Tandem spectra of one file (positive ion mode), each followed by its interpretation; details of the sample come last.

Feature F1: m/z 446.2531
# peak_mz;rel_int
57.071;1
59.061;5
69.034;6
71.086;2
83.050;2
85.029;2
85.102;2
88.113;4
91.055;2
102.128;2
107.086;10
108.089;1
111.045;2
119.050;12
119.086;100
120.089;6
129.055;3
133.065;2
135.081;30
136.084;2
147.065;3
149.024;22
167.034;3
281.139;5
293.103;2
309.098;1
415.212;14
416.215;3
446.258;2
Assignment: Likely formula C25H32O6 ([M+NH4]+, ion C25H36NO6+). This scan alone may not settle the call. tR 2.1 min.
Structure candidates for C25H32O6 [M+NH4]+, most likely first: Cc1ccc(C2OC(C(O)CO)C3OC(c4ccc(C)c(C)c4)OC(C)C3O2)cc1C: 12%; Cc1ccc(C2OC3COC(c4ccc(C(C)C)cc4)OC3C(C(O)CO)O2)cc1C: 8%; Cc1ccc(C2OCC3OC(c4ccc(C(C)C)cc4)OC(C(O)CO)C3O2)cc1C: 5%; something else: 75%
Peak assignments: m/z 69.034 C4H5O+; m/z 107.086 C8H11+; m/z 119.050 C8H7O+; m/z 119.086 C9H11+; m/z 135.081 C9H11O+; m/z 149.024 C8H5O3+; m/z 281.139 C15H21O5+; m/z 415.212 C24H31O6+ (loss of CH5N); m/z 446.258 precursor

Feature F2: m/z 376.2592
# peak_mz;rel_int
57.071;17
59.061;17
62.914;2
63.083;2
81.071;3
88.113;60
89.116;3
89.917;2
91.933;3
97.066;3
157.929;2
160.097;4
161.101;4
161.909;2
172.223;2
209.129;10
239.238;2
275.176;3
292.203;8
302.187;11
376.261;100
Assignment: Likely formula C21H33N3O3 ([M+H]+, ion C21H34N3O3+). This scan alone may not settle the call. tR 2.1 min.
Structure candidates for C21H33N3O3 [M+H]+, most likely first: CC(C)(C)C(=O)Nc1cc(NC(=O)C(C)(C)C)cc(NC(=O)C(C)(C)C)c1: 29%; CC(C)(C)C(=O)c1c(N)c(C(=O)C(C)(C)C)c(N)c(C(=O)C(C)(C)C)c1N: 6%; CC(C)(C)C(=O)Nc1cccc(NC(=O)C(C)(C)C)c1NC(=O)C(C)(C)C: 4%; CC(C)CC(=O)Nc1cc(NC(=O)C(C)(C)C)cc(NC(=O)C(C)(C)C)c1: 3%; something else: 58%
Peak assignments: m/z 57.071 C4H9+; m/z 59.061 C2H7N2+; m/z 81.071 C6H9+; m/z 88.113 C5H14N+; m/z 97.066 C6H9O+; m/z 160.097 C7H14NO3+; m/z 209.129 C11H17N2O2+; m/z 275.176 C16H23N2O2+; m/z 292.203 C16H26N3O2+ (loss of C5H8O); m/z 302.187 C17H24N3O2+ (loss of C4H10O); m/z 376.261 precursor

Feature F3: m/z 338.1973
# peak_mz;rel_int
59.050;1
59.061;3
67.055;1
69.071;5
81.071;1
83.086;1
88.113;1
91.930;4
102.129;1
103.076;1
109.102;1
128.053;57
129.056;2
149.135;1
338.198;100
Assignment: Low-mass fragments fit 69.071 C5H9+, 59.061 C2H7N2+. tR 2.1 min.

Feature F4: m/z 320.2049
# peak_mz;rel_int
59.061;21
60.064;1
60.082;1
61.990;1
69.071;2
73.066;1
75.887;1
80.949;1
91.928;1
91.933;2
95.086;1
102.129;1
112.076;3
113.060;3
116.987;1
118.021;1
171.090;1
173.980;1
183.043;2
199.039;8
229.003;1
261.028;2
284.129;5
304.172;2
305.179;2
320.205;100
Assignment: Low-mass fragments fit 102.129 C6H16N+, 69.071 C5H9+, 59.061 C2H7N2+. tR 2.1 min.

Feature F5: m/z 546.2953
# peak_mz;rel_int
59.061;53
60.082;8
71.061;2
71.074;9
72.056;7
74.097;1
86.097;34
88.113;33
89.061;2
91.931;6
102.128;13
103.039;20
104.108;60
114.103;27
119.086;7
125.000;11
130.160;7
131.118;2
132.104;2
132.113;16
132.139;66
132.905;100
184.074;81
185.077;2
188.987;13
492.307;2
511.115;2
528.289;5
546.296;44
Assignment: Low-mass fragments fit 132.139 C7H18NO+, 132.113 C5H14N3O+, 130.160 C8H20N+, 119.086 C9H11+, 104.108 C5H14NO+, 103.039 C4H7O3+, 102.128 C6H16N+, 88.113 C5H14N+, 86.097 C5H12N+, 60.082 C3H10N+, 59.061 C2H7N2+. Often a marker: 104.108 (choline); isomers are possible. tR 2.1 min.

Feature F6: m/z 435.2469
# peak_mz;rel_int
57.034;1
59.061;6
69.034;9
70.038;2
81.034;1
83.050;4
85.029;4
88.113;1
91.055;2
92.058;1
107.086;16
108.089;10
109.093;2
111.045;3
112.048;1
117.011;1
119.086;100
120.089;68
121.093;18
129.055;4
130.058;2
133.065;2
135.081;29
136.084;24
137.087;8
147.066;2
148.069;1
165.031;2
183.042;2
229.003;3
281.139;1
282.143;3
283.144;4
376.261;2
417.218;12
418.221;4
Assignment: Low-mass fragments fit 119.086 C9H11+, 107.086 C8H11+, 59.061 C2H7N2+. tR 2.1 min.

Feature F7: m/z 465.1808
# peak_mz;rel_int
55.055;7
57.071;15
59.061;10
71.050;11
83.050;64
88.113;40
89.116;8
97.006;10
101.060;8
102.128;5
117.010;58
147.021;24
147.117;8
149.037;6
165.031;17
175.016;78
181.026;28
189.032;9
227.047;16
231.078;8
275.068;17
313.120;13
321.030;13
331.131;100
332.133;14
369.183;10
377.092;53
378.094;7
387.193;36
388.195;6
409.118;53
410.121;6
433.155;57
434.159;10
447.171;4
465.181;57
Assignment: Ion formula probably C20H35O8P2+. Another ion of the same compound would help confirm this. tR 2.1 min.
Peak assignments: m/z 55.055 C4H7+; m/z 57.071 C4H9+; m/z 71.050 C4H7O+; m/z 83.050 C5H7O+; m/z 97.006 CH6O3P+; m/z 101.060 C5H9O2+; m/z 147.021 C5H8O3P+; m/z 147.117 C11H15+; m/z 149.037 C5H10O3P+; m/z 165.031 C5H10O4P+; m/z 175.016 C6H8O4P+; m/z 181.026 C5H10O5P+; m/z 189.032 C7H10O4P+; m/z 227.047 C10H12O4P+; m/z 231.078 C10H16O4P+; m/z 313.120 C15H22O5P+; m/z 321.030 C11H15O7P2+; m/z 369.183 C19H30O5P+ (loss of CH5O3P); m/z 377.092 C15H23O7P2+ (loss of C5H12O); m/z 409.118 C16H27O8P2+ (loss of C4H8); m/z 433.155 C19H31O7P2+ (loss of CH4O); m/z 465.181 precursor

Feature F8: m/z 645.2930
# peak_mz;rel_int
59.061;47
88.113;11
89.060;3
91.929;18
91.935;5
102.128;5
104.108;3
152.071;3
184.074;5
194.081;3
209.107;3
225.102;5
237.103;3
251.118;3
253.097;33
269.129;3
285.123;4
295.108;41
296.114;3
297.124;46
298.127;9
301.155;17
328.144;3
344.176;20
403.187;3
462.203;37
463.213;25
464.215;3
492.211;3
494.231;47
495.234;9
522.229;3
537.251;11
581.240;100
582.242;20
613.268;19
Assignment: Likely formula C35H40N4O8 ([M+H]+, ion C35H41N4O8+). tR 2.1 min.
Structure candidates for C35H40N4O8 [M+H]+, most likely first: C=CC1=C(C)C(=C(OC)c2[nH]c(C(OC)c3[nH]c(C=C4NC(=O)C(C)=C4C=C)c(C)c3CCC(=O)O)c(CCC(=O)O)c2C)NC1=O: 19%; something else: 81%
Peak assignments: m/z 59.061 C2H7N2+; m/z 88.113 C5H14N+; m/z 102.128 C6H16N+; m/z 225.102 C14H13N2O+; m/z 253.097 C15H13N2O2+; m/z 295.108 C17H15N2O3+; m/z 297.124 C17H17N2O3+; m/z 344.176 C22H22N3O+; m/z 462.203 C26H28N3O5+; m/z 494.231 C27H32N3O6+; m/z 581.240 C33H33N4O6+ (loss of C2H8O2); m/z 613.268 C34H37N4O7+ (loss of CH4O)

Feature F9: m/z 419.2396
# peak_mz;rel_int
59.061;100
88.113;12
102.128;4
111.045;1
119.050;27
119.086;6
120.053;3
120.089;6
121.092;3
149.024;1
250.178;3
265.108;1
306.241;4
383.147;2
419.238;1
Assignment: Low-mass fragments fit 119.086 C9H11+, 88.113 C5H14N+, 59.061 C2H7N2+. Candidate ion formulas, none certain: C19H35N2O8+ (score 0.14, explains 89%). tR 2.1 min.

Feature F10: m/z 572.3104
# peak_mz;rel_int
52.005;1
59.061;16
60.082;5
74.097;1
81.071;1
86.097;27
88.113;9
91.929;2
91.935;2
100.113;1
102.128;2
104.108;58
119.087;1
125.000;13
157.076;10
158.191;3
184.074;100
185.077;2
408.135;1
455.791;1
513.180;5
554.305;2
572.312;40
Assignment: Low-mass fragments fit 104.108 C5H14NO+, 88.113 C5H14N+, 86.097 C5H12N+, 60.082 C3H10N+, 59.061 C2H7N2+. Often a marker: 104.108 (choline); isomers are possible. tR 2.1 min.

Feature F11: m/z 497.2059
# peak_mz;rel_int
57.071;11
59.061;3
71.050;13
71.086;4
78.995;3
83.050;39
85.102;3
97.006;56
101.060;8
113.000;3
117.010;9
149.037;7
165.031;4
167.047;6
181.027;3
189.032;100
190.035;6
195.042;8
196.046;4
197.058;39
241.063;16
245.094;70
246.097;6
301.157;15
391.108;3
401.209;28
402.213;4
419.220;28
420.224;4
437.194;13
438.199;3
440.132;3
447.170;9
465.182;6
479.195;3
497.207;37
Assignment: Reads as calcium adduct ion (CaC18H39N3O8S+). tR 2.2 min.

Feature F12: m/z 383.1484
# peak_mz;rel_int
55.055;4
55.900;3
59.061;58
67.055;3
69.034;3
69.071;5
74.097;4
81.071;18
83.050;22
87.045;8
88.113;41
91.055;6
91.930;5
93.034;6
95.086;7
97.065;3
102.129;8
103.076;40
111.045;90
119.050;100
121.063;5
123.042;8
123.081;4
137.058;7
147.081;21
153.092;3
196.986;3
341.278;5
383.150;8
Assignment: Tentatively Cc1ccc(C(=O)OC2COC3C(OC(=O)c4ccc(C)cc4)COC23)cc1 or a related isomer (C22H22O6, [M+H]+). tR 2.1 min.
Structure candidates for C22H22O6 [M+H]+, most likely first: Cc1ccc(C(=O)OC2COC3C(OC(=O)c4ccc(C)cc4)COC23)cc1: 32%; Cc1ccccc1C(=O)OC1COC2C(OC(=O)c3ccccc3C)COC12: 10%; Cc1ccc(C(=O)OCC2OC3OC3(C)C2OC(=O)c2ccc(C)cc2)cc1: 4%; something else: 54%
Peak assignments: m/z 69.071 C5H9+; m/z 81.071 C6H9+; m/z 83.050 C5H7O+; m/z 87.045 C4H7O2+; m/z 91.055 C7H7+; m/z 93.034 C6H5O+; m/z 95.086 C7H11+; m/z 103.076 C5H11O2+; m/z 111.045 C6H7O2+; m/z 119.050 C8H7O+; m/z 147.081 C10H11O+; m/z 383.150 precursor

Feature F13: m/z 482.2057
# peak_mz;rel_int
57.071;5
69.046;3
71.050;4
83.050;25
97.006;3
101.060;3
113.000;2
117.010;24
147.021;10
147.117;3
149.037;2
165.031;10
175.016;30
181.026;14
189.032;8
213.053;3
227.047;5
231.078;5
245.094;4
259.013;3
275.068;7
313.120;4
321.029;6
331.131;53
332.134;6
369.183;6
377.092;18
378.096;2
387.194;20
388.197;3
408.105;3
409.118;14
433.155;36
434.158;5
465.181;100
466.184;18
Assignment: Ion formula probably C20H38NO8P2+. tR 2.2 min.
Peak assignments: m/z 57.071 C4H9+; m/z 71.050 C4H7O+; m/z 83.050 C5H7O+; m/z 147.021 C5H8O3P+; m/z 165.031 C5H10O4P+; m/z 175.016 C6H8O4P+; m/z 181.026 C5H10O5P+; m/z 189.032 C7H10O4P+; m/z 227.047 C10H12O4P+; m/z 231.078 C10H16O4P+; m/z 313.120 C15H22O5P+; m/z 369.183 C19H30O5P+; m/z 409.118 C16H27O8P2+ (loss of C4H11N); m/z 433.155 C19H31O7P2+ (loss of CH7NO); m/z 465.181 C20H35O8P2+ (loss of NH3)

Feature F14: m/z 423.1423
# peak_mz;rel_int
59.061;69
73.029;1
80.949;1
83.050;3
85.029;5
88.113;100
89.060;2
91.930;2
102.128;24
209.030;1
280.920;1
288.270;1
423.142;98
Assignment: Ion formula C22H24NaO7+; adduct and structure open. Another ion of the same compound would help confirm this. Much of the strong signal is not assigned to this ion. tR 2.1 min.

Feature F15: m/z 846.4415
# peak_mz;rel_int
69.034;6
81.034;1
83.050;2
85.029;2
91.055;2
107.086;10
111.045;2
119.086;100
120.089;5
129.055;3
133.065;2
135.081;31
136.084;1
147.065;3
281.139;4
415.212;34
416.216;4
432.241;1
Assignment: Low-mass fragments fit 119.086 C9H11+, 107.086 C8H11+. tR 2.1 min.

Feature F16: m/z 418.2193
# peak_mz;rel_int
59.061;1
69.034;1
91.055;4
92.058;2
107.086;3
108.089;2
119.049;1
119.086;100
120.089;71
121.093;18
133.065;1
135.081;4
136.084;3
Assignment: Low-mass fragments fit 119.086 C9H11+. Candidate ion formulas, none certain: C18H32N3O8+ (score 0.10, explains 85%). tR 2.1 min.

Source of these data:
Organism or sample type: Homo sapiens
Mass spectrometer: Q-Exactive
Preparation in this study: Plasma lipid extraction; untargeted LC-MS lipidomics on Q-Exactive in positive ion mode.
Method: positive mode LC-MS, Q-Exactive
Material: plasma
Clinical group: early-stage lung cancer
Data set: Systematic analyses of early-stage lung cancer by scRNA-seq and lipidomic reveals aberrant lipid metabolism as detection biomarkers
